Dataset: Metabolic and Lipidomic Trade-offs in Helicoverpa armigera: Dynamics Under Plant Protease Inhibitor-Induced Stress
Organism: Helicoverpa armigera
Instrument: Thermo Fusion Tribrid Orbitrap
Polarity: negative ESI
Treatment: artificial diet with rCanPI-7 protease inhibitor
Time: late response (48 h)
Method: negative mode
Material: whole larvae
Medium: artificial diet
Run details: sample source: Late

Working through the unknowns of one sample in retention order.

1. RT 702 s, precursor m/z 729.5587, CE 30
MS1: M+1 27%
729.5553 100 <precursor>
140.0117 92 <C2H7NO4P->
278.2208 69
279.2328 51 <C18H31O2->
280.2377 46
277.2176 37 <C18H29O2->
78.9587 19 <O3P->
269.2491 18 <C17H33O2->
270.2525 14
708.6103 7
279.2217 6
437.8569 6
467.3356 5
198.1459 5
-> Tentative composition C40H78N2O7P-. This ion alone may not settle the call. Estimated probability 0.63.

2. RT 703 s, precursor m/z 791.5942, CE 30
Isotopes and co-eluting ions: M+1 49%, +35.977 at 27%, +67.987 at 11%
731.5713 100 <C40H80N2O7P- (C2H4O2 lost)>
168.0430 44 <C4H11NO4P->
78.9589 8 <O3P->
122.9849 3
282.2525 3
281.2491 2
268.2365 2
241.2173 2
267.2327 2
242.2208 2
397.1647 1
258.0218 1
-> A weak lead: SM 36:1;O3, C41H83N2O7P, [M+HCOO]-. Estimated probability 0.66.

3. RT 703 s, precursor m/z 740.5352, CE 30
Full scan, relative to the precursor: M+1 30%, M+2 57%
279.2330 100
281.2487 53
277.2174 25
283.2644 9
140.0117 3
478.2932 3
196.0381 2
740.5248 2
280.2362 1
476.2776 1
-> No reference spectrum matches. Formula candidates: C41H74NO10-, score 0.53. Under C41H74NO10-: peaks explained: 283.2644 C18H35O2-, 281.2487 C18H33O2-, 279.2330 C18H31O2-, 277.2174 C18H29O2-.

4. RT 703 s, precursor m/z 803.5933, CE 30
279.2330 100 <C18H31O2->
280.2364 71
743.5730 56 <C41H80N2O7P- (C2H4O2 lost)>
255.2331 48 <C16H31O2->
168.0431 31 <C4H11NO4P->
256.2364 27
481.3133 4
480.3093 4 <C23H47NO7P->
78.9590 4
224.0693 3
122.9850 2
281.2491 2
282.2517 1
505.3156 1
463.3045 1
-> Tentative composition C43H84N2O9P-. Estimated probability 0.61. The spectrum may be mixed.

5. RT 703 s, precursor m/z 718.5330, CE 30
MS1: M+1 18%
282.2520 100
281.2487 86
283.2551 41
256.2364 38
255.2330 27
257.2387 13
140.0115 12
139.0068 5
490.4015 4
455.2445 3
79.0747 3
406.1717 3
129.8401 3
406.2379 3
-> Tentative composition C39H75NO8P-. What was isolated is the M+2 isotope of that ion. Estimated probability 0.81.

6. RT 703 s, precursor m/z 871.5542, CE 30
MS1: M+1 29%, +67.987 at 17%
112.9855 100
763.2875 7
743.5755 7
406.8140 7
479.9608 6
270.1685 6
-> Tentative composition C46H81NO12P-. What was isolated is the M+1 isotope of that ion.

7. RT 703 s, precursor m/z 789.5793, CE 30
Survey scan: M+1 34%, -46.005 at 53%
729.5555 100 <C40H78N2O7P- (C2H4O2 lost)>
168.0430 51 <C4H11NO4P->
283.2639 12 <C18H35O2->
78.9586 11 <O3P->
284.2667 7
277.2164 6 <C18H29O2->
420.2606 5
279.2321 4 <C18H31O2->
281.2493 4 <C18H33O2->
264.9632 4
152.9953 4
492.3163 4
658.4843 4
274.3015 4
113.8858 4
640.0596 4
431.2982 4
-> Tentative composition C42H82N2O9P-. Estimated probability 0.83.

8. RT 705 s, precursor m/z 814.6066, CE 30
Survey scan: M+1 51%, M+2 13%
588.5361 100 <C38H70NO3->
279.2333 96 <C18H31O2->
89.0243 88 <C3H5O3->
768.6004 59 <C44H82NO9- (CH2O2 lost)>
119.0347 56 <C4H7O4->
606.5460 49 <C38H72NO4->
101.0243 49 <C4H5O3->
278.2127 39 <C17H28NO2->
113.0240 30 <C5H5O3->
209.1914 25 <C14H25O->
378.3390 24 <C24H44NO2->
280.2368 20
311.2956 19 <C20H39O2->
380.3540 16 <C24H46NO2->
179.0561 15 <C6H11O6->
143.0349 13 <C6H7O4->
281.2497 11 <C18H33O2->
111.0325 10 <C5H5NO2-•>
152.9959 10
576.5335 9 <C37H70NO3->
277.2176 9 <C18H29O2->
355.3233 8 <C22H43O3->
-> Tentative composition C45H84NO11-. Estimated probability 0.83.

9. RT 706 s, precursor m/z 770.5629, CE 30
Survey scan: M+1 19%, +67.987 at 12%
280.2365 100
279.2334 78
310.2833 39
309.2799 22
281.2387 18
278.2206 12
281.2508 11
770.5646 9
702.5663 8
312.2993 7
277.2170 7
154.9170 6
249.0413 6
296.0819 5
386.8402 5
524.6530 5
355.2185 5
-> Tentative composition C43H79NO8P-. What was isolated is the M+2 isotope of that ion.

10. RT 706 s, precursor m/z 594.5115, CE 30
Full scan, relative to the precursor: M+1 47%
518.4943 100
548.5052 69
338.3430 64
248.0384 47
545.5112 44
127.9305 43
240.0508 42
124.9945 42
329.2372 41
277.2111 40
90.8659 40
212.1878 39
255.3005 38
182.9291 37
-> Tentative composition C36H68NO5-. Much of the strong signal is not assigned to this ion.

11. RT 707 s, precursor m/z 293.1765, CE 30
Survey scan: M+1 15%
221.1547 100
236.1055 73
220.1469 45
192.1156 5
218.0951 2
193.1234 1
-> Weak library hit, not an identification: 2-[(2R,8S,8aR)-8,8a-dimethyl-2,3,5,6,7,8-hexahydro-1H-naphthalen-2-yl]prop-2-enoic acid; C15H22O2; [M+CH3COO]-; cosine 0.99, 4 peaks. Formula candidates: C17H25O4-, score 0.88.

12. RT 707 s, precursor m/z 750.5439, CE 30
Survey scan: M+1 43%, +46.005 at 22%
277.2173 100 <C18H29O2->
279.2330 75 <C18H31O2->
301.2173 48 <C20H29O2->
303.2335 29 <C20H31O2->
257.2277 16 <C19H29->
466.3300 16 <C23H49NO6P->
690.5623 16
490.3318 12 <C25H49NO6P->
750.5439 9 <precursor>
448.3207 8 <C23H47NO5P->
488.3144 8 <C25H47NO6P->
464.3133 6 <C23H47NO6P->
472.3214 5 <C25H47NO5P->
140.0115 5 <C2H7NO4P->
309.0970 4
275.2031 4 <C18H27O2->
662.3363 4
259.2437 4
395.1157 4
211.2265 4
402.3197 4
601.7791 4
-> Likely the lipid PE O-38:5 (C43H78NO7P, [M-H]-). Estimated probability 0.88.

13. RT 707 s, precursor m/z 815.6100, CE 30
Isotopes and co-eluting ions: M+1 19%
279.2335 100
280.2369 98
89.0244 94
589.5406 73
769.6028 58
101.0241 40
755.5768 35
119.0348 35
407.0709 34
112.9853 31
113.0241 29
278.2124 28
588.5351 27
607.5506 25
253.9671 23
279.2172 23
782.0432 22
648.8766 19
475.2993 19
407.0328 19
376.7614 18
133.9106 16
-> The ion is C45H84NO11-. Class: Sphingolipids. What was isolated is the M+1 isotope of that ion. Estimated probability 0.98.

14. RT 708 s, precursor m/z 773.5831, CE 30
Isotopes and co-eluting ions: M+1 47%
713.5608 100 <C40H78N2O6P- (C2H4O2 lost)>
168.0431 21 <C4H11NO4P->
78.9589 3
-> Ion C42H82N2O8P-, likely [M+HCOO]- of C41H81N2O6P; structure open. Class: Sphingolipids. Estimated probability 0.96.

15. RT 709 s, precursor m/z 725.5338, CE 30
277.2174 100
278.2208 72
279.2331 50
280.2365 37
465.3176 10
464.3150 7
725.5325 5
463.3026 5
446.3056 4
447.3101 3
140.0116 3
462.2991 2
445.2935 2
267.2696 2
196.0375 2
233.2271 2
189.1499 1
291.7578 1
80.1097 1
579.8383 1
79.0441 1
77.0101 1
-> Likely the lipid PE O-36:4 (C41H76NO7P, [M-H]-). What was isolated is the M+1 isotope of that ion. Estimated probability 0.86.

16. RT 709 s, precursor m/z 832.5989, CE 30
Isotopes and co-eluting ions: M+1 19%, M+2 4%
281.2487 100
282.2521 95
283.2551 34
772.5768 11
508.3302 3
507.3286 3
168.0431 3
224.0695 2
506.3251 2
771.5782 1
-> Ion C45H85NO10P-, likely [M+HCOO]- of C44H84NO8P; structure open. What was isolated is the M+2 isotope of that ion. Estimated probability 0.86.

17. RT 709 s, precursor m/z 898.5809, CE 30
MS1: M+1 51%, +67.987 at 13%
112.9855 100 <C2H2NaO4->
281.2488 11 <C18H33O2->
148.8308 7
148.8395 4
126.9047 4
148.8229 4
148.8150 4
148.8473 3
148.8627 2
148.8551 2
267.2232 2
148.8075 2
279.2335 2
321.0793 2
361.6924 1
474.1446 1
141.8263 1
130.9160 1
98.1169 1
-> Tentative composition C46H86NNaO12P-. This ion alone may not settle the call. Estimated probability 0.68.

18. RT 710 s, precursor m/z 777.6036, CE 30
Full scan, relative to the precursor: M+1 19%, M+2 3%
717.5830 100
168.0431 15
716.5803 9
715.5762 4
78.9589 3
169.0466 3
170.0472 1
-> Likely the lipid SM 36:1;O2 (C41H83N2O6P, [M+HCOO]-). What was isolated is the M+2 isotope of that ion. Estimated probability 0.76.

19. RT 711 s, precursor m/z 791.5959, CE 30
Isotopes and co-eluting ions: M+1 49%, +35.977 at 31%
731.5713 100 <C40H80N2O7P- (C2H4O2 lost)>
168.0430 45 <C4H11NO4P->
78.9586 7 <O3P->
281.2490 4 <C18H33O2->
122.9847 3
620.7542 2
201.8858 2
306.0310 2
173.8740 2
171.9239 2
191.9916 2
204.2590 2
100.9612 2
91.0578 2
112.0690 2
-> A weak lead: SM 36:1;O3, C41H83N2O7P, [M+HCOO]-. Estimated probability 0.65.

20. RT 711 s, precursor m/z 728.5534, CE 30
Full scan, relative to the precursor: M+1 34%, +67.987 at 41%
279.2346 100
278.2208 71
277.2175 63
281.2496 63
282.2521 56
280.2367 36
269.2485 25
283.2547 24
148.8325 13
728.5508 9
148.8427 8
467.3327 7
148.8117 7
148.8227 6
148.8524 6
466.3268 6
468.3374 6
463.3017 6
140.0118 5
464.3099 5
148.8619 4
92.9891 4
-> Likely the lipid PE O-36:3 (C41H78NO7P, [M-H]-). What was isolated is the M+2 isotope of that ion. Estimated probability 0.81.

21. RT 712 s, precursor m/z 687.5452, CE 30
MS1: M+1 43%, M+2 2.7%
687.5449 100 <precursor>
140.0117 35 <C2H7NO4P->
78.9589 9 <O3P->
467.3422 1
572.3710 1
436.2539 1
194.1964 1
338.2493 1
230.7885 1
167.0520 1
643.4896 1
-> Likely the lipid PE-Cer 36:1;O2 (C38H77N2O6P, [M-H]-). Estimated probability 0.75.

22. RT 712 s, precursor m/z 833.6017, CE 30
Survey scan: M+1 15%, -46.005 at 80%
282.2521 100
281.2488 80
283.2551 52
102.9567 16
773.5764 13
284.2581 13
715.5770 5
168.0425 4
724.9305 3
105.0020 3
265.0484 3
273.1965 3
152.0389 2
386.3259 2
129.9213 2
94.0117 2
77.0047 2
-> The ion is C44H86N2O10P-. This ion alone may not settle the call.
